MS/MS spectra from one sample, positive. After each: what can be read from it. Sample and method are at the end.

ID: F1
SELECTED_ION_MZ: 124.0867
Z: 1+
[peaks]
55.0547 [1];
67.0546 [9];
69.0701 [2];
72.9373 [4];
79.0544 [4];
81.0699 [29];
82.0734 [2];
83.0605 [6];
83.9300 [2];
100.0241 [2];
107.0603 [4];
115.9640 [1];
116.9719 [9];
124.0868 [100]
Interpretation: Likely formula C6H9N3 ([M+H]+, ion C6H10N3+). RT 6.2 min.

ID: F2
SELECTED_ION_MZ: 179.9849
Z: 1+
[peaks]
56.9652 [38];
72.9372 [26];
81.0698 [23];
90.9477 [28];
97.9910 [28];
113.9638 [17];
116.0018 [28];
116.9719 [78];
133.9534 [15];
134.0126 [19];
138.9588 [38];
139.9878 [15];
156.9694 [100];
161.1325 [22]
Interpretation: Likely iron adduct ion: FeC5H6N3O+. RT 6.2 min.

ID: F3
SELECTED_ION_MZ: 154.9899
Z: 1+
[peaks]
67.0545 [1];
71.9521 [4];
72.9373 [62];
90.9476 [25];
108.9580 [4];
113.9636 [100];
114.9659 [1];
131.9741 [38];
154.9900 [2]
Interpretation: Likely inorganic or metal-containing ion. RT 6.3 min.

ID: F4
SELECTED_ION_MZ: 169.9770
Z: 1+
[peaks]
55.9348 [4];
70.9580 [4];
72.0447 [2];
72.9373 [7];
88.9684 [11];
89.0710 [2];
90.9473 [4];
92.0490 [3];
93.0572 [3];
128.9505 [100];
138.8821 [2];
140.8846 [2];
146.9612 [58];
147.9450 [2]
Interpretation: Likely inorganic or metal-containing ion. RT 6.3 min.

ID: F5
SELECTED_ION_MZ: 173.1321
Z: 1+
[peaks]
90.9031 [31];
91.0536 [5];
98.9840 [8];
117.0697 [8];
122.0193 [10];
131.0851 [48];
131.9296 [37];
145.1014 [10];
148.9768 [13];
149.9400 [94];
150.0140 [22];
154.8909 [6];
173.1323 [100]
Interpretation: Best ion formula, uncertain: C13H17+. Some main peaks are unassigned, so the spectrum may be mixed. RT 6.3 min.

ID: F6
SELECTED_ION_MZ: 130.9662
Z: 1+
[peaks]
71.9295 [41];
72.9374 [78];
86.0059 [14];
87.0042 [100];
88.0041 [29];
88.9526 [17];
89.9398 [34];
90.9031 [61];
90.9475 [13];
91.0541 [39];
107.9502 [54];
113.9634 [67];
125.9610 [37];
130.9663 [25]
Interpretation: Likely inorganic or metal-containing ion. RT 6.3 min.

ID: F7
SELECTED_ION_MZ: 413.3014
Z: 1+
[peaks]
69.0704 [7] (C5H9+);
95.0857 [4] (C7H11+);
107.0859 [3];
109.1014 [5] (C8H13+);
116.0341 [24] (C4H6NO3+);
145.0605 [100] (C5H9N2O3+);
145.1018 [3];
146.0642 [3];
147.1158 [3];
203.1817 [3];
215.1815 [3];
257.2255 [4];
306.1019 [3];
383.0172 [3]
Interpretation: Likely formula C22H40N2O5 ([M+H]+, ion C22H41N2O5+). This scan alone may not settle the call. RT 6.3 min.

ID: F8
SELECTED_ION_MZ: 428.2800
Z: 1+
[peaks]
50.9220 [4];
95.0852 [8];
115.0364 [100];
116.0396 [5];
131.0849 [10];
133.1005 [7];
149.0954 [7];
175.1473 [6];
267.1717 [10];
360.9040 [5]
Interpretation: Small ions: 133.1005 C10H13+, 131.0849 C10H11+, 95.0852 C7H11+. Formula: undetermined. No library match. RT 6.3 min.

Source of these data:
Source: Mus musculus
Acquired on: Q Exactive
Preparation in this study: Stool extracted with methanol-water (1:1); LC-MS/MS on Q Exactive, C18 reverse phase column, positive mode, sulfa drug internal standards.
Sample metadata: method: C18 reverse phase, positive mode, Q Exactive; material: stool; extract: methanol-water (1:1); treatment: MV; time: necropsy; strain: C57BL/6N; latitude and longitude as deposited: 42.06 N, 87.67 W; sleep: ad libitum
Dataset: ONR Primary - Stool
Keywords: sleep, GNPS, ONR, Stool, Metabolomics
